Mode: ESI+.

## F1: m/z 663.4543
439.203:125[C26H32O4P+] 495.265:999[C30H40O4P+] 551.328:811[C34H48O4P+] 607.391:303[C38H56O4P+ loss of C4H8] 663.454:59[precursor]
Assignment: [M+H]+ of C42H63O4P; probably Tris(2,4-di-tert-butylphenyl)phosphate, CC(C)(C)c1ccc(OP(=O)(Oc2ccc(C(C)(C)C)cc2C(C)(C)C)Oc2ccc(C(C)(C)C)cc2C(C)(C)C)c(C(C)(C)C)c1 or a near isomer. Class: Organic phosphoric acids and derivatives. It comes off at 60.2 min.
Ranked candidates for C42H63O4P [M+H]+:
- 40% Tris(2,4-di-tert-butylphenyl)phosphate, CC(C)(C)c1ccc(OP(=O)(Oc2ccc(C(C)(C)C)cc2C(C)(C)C)Oc2ccc(C(C)(C)C)cc2C(C)(C)C)c(C(C)(C)C)c1
- 4% tris(3,5-ditert-butylphenyl) phosphate, CC(C)(C)c1cc(OP(=O)(Oc2cc(C(C)(C)C)cc(C(C)(C)C)c2)Oc2cc(C(C)(C)C)cc(C(C)(C)C)c2)cc(C(C)(C)C)c1
- 56% other

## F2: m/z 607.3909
95.086:313[C7H11+] 96.089:75 97.101:173[C7H13+] 109.101:211[C8H13+] 111.117:128[C8H15+] 121.101:110[C9H13+] 123.117:111[C9H15+] 135.117:132[C10H15+] 265.252:144[C18H33O+] 266.256:139 267.269:69[C18H35O+] 495.265:456[C30H40O4P+] 551.328:999[C34H48O4P+ loss of C4H8] 607.391:805[precursor]
Assignment: C38H56O4P+; most likely C38H55O4P as [M+H]+. No structure assigned. It comes off at 59.5 min.
Ranked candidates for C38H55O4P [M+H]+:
- 15% CC(C)(C)c1ccc(OP(=O)(Oc2ccc(C(C)(C)C)cc2C(C)(C)C)Oc2ccc(C(C)(C)C)cc2C(C)(C)C)cc1 (in silico)
- 6% (2-tert-butylphenyl) bis(2,4-ditert-butylphenyl) phosphate, CC(C)(C)c1ccc(OP(=O)(Oc2ccccc2C(C)(C)C)Oc2ccc(C(C)(C)C)cc2C(C)(C)C)c(C(C)(C)C)c1
- 79% other

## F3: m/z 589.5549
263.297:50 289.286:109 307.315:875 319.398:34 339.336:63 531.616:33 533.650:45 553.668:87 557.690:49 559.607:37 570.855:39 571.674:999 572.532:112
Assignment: Ion formula C39H73O3+; adduct and structure open. A better scan would help confirm this. Some main peaks are unassigned, so the spectrum may be mixed. It comes off at 60.8 min.

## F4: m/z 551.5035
95.086:425[C7H11+] 97.101:154[C7H13+] 109.101:306[C8H13+] 111.117:55[C8H15+] 123.117:180[C9H15+] 125.133:30[C9H17+] 137.132:92[C10H17+] 151.148:39[C11H19+] 165.164:28[C12H21+] 221.226:47[C16H29+] 239.237:271[C16H31O+] 439.203:66 495.266:143 551.504:999[precursor]
Assignment: Ion formula C35H67O4+; adduct and structure open. Class: Glycerolipids. It comes off at 60.7 min.

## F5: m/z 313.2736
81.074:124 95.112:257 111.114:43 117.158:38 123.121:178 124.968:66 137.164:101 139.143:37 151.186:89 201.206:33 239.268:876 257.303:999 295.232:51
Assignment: Ion formula C19H37O3+; adduct and structure open. A better scan would help confirm this. Some main peaks are unassigned, so the spectrum may be mixed. It comes off at 60.8 min.

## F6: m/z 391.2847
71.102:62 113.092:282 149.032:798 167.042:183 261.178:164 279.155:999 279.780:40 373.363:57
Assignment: Ion formula probably C24H39O4+. A better scan would help confirm this. Some main peaks are unassigned, so the spectrum may be mixed. It comes off at 60.7 min.

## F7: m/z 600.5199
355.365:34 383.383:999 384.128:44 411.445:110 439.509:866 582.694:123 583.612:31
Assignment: Ion formula C35H70NO6+; adduct and structure open. A better scan would help confirm this. Some main peaks are unassigned, so the spectrum may be mixed. It comes off at 59.6 min.

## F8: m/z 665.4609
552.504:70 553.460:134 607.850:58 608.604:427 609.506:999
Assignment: Ion formula probably C42H64O4P+. What was isolated is the M+2 isotope of that ion. It comes off at 60.4 min.

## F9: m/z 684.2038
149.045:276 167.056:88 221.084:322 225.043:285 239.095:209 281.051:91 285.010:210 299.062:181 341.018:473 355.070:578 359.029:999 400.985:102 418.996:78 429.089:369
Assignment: Likely siloxane background ion. It comes off at 60.5 min.

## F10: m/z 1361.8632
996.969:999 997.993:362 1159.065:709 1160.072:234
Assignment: Ion formula probably C68H126N2NaO23+. A better scan would help confirm this. It comes off at 60.5 min.

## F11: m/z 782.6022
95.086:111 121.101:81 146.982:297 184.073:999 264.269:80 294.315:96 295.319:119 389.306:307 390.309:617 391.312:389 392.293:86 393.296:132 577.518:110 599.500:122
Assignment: Small ions: 121.101 C9H13+, 95.086 C7H11+. It comes off at 60.4 min.

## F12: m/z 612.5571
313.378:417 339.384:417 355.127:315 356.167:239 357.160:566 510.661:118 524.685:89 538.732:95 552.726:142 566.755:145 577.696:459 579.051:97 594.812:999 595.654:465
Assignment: Ion formula probably C37H74NO5+. A better scan would help confirm this. Some main peaks are unassigned, so the spectrum may be mixed. It comes off at 60.9 min.

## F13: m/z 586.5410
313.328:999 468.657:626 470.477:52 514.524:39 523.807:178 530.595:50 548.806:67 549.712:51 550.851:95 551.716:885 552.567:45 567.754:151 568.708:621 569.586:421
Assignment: Ion formula probably C35H72NO5+. A better scan would help confirm this. Some main peaks are unassigned, so the spectrum may be mixed. It comes off at 60.7 min.

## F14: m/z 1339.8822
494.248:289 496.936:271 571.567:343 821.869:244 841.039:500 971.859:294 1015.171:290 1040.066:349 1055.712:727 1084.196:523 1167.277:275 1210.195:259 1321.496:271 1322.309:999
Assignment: Ion formula probably C68H127N2O23+. This ion alone may not settle the call. Some main peaks are unassigned, so the spectrum may be mixed. It comes off at 60.4 min.

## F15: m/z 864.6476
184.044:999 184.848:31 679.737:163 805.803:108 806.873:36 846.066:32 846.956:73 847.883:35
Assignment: Ion formula probably C50H91NO8P+. It comes off at 59.6 min.

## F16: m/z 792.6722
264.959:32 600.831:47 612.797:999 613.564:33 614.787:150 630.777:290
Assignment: Ion formula C48H90NO7+; adduct and structure open. A better scan would help confirm this. Some main peaks are unassigned, so the spectrum may be mixed. It comes off at 61.0 min.

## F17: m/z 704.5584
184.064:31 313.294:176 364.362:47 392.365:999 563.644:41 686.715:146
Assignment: Ion formula probably C39H79NO7P+. It comes off at 60.3 min.

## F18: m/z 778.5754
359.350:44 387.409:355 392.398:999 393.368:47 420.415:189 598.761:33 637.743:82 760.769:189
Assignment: Ion formula C45H81NO7P+; adduct and structure open. A better scan would help confirm this. It comes off at 59.7 min.

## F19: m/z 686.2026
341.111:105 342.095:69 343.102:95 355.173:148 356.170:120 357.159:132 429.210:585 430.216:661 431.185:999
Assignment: Likely siloxane background ion. A better scan would help confirm this. It comes off at 60.6 min.

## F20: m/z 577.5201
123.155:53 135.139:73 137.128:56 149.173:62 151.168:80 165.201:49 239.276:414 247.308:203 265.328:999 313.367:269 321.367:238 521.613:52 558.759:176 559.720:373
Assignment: Ion formula C37H69O4+; adduct and structure open. A better scan would help confirm this. It comes off at 61.0 min.

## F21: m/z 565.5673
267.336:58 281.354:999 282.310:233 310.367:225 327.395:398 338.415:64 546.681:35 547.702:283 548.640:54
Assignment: Ion formula C36H73N2O2+; adduct and structure open. A better scan would help confirm this. Some main peaks are unassigned, so the spectrum may be mixed. It comes off at 60.0 min.

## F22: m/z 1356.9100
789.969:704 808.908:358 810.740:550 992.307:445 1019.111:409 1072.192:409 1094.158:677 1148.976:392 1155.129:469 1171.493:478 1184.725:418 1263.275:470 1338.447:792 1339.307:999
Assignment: Ion formula probably C68H130N3O23+. This ion alone may not settle the call. Some main peaks are unassigned, so the spectrum may be mixed. It comes off at 60.6 min.

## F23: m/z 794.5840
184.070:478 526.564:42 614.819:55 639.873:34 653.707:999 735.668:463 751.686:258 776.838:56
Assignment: Ion formula probably C44H86KNO6P+. This ion alone may not settle the call. Some main peaks are unassigned, so the spectrum may be mixed. It comes off at 59.7 min.

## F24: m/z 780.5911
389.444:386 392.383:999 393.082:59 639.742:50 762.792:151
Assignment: Ion formula C45H83NO7P+; adduct and structure open. A better scan would help confirm this. Some main peaks are unassigned, so the spectrum may be mixed. It comes off at 60.6 min.

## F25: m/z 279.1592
149.023:999[C8H5O3+] 201.046:61
Assignment: [M+H]+ of C16H22O4; a weak lead is Dibutyl phthalate, CCCCOC(=O)c1ccccc1C(=O)OCCCC or something close to it. It comes off at 60.8 min.
Ranked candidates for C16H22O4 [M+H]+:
- 51% Dibutyl phthalate, CCCCOC(=O)c1ccccc1C(=O)OCCCC
- 7% Diisobutyl phthalate, CC(C)COC(=O)c1ccccc1C(=O)OCC(C)C
- 5% MEHP, CCCCC(CC)COC(=O)c1ccccc1C(=O)O
- 37% other

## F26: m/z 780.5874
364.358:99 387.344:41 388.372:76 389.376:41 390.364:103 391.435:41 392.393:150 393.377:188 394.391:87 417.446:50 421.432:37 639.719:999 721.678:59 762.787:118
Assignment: Ion formula probably C45H83NO7P+. A better scan would help confirm this. Some main peaks are unassigned, so the spectrum may be mixed. It comes off at 59.6 min.

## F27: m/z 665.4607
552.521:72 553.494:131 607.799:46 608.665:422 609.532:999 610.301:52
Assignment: Ion formula probably C42H64O4P+. What was isolated is the M+2 isotope of that ion. It comes off at 59.3 min.

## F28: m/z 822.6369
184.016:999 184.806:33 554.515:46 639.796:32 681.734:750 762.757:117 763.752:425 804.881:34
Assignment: Ion formula probably C48H89NO7P+. A better scan would help confirm this. Some main peaks are unassigned, so the spectrum may be mixed. It comes off at 60.8 min.

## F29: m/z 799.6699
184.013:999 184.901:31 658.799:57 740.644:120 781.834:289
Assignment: C46H92N2O6P+; most likely C46H91N2O6P as [M+H]+. No structure assigned. A better scan would help confirm this. It comes off at 59.4 min.

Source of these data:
Sample origin: Homo sapiens
Mass spectrometer: LTQ Orbitrap Velos
Study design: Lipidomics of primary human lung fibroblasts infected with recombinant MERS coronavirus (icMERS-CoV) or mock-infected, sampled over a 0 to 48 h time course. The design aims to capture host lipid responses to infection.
Time: 48 h
Method: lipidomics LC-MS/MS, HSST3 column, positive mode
Treatment: icMERS-CoV infection
Material: primary lung fibroblasts
Study: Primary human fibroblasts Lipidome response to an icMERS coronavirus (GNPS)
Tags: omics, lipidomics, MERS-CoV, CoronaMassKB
